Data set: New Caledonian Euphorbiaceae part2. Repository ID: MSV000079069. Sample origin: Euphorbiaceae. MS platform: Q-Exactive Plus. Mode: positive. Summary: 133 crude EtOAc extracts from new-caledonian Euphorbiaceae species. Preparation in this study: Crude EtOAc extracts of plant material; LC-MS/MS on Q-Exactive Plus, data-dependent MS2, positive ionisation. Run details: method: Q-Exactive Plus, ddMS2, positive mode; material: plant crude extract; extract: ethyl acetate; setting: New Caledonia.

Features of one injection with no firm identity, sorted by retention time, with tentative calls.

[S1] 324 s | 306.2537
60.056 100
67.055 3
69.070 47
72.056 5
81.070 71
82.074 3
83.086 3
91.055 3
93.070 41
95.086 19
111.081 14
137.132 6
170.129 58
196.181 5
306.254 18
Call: Small ions: 170.129 C8H16N3O+, 95.086 C7H11+, 93.070 C7H9+, 81.070 C6H9+, 69.070 C5H9+.

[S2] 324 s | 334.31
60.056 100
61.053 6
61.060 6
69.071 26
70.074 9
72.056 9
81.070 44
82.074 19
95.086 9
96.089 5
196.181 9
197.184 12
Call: Small ions: 95.086 C7H11+, 81.070 C6H9+, 72.056 C2H6N3+, 69.071 C5H9+.

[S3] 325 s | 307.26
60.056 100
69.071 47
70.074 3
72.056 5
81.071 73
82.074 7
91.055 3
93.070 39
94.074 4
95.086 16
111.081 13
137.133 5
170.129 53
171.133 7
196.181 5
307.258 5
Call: Small ions: 95.086 C7H11+, 93.070 C7H9+, 81.071 C6H9+.

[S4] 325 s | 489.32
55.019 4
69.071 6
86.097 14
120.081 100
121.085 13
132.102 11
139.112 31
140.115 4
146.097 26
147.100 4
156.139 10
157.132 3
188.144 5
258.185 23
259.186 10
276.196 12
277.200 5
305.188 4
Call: Small ions: 146.097 C10H12N+, 139.112 C9H15O+, 132.102 C6H14NO2+, 120.081 C8H10N+, 86.097 C5H12N+. Often a marker: 120.081 (phenylalanine immonium); isomers are possible.

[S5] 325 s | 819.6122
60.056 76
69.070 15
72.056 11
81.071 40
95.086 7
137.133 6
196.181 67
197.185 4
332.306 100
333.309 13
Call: Small ions: 137.133 C10H17+, 95.086 C7H11+, 81.071 C6H9+, 69.070 C5H9+.

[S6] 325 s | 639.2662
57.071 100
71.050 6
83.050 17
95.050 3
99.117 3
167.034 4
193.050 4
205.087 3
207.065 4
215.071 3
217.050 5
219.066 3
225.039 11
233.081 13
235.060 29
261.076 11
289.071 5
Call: Small ions: 83.050 C5H7O+, 71.050 C4H7O+.

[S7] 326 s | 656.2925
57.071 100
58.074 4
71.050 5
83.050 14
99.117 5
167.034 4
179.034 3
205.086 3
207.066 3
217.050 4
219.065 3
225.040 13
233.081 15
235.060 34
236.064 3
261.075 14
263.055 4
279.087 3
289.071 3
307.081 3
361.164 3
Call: Small ions: 99.117 C7H15+, 83.050 C5H7O+, 71.050 C4H7O+.

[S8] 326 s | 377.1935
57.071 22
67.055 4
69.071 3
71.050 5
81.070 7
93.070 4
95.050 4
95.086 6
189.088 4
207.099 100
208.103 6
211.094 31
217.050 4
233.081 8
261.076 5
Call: Small ions: 95.086 C7H11+, 81.070 C6H9+.

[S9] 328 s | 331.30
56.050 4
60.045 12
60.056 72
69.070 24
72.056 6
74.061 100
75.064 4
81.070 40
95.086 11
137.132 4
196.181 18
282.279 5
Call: Small ions: 95.086 C7H11+, 81.070 C6H9+, 74.061 C3H8NO+, 72.056 C2H6N3+, 69.070 C5H9+.

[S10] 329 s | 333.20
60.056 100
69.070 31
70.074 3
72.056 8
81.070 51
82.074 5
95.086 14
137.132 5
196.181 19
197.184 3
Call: Small ions: 137.132 C10H17+, 95.086 C7H11+, 81.070 C6H9+, 72.056 C2H6N3+, 69.070 C5H9+.

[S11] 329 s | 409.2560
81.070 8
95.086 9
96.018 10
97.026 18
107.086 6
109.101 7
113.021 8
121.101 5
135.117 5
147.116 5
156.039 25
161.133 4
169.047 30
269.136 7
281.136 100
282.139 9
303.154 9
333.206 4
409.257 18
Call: Small ions: 109.101 C8H13+, 107.086 C8H11+, 95.086 C7H11+, 81.070 C6H9+.

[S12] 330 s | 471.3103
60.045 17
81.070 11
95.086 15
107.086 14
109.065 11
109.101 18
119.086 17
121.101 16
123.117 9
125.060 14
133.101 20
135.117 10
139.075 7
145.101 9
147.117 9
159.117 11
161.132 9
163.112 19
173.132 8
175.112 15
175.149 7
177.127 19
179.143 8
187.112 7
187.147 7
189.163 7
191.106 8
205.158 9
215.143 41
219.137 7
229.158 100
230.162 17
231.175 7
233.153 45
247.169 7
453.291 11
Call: Small ions: 163.112 C11H15O+, 119.086 C9H11+, 109.101 C8H13+, 95.086 C7H11+, 60.045 C2H6NO+.

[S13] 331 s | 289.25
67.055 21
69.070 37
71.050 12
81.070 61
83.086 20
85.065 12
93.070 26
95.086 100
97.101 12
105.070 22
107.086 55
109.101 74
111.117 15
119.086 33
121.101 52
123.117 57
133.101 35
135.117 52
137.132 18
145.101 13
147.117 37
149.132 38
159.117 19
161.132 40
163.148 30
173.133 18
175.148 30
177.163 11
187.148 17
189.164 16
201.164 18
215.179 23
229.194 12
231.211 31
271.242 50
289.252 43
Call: Small ions: 109.101 C8H13+, 95.086 C7H11+, 81.070 C6H9+, 69.070 C5H9+, 67.055 C5H7+.

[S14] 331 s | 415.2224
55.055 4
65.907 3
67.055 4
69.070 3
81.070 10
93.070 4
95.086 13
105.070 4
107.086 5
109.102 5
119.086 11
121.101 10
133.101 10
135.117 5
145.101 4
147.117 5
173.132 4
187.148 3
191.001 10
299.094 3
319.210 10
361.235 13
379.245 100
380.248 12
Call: Small ions: 119.086 C9H11+, 109.102 C8H13+, 107.086 C8H11+, 95.086 C7H11+, 81.070 C6H9+.

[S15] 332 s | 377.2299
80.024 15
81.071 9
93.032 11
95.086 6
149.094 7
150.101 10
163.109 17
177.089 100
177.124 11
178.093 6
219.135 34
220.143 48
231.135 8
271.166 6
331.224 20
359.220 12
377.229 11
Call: Small ions: 95.086 C7H11+, 81.071 C6H9+.
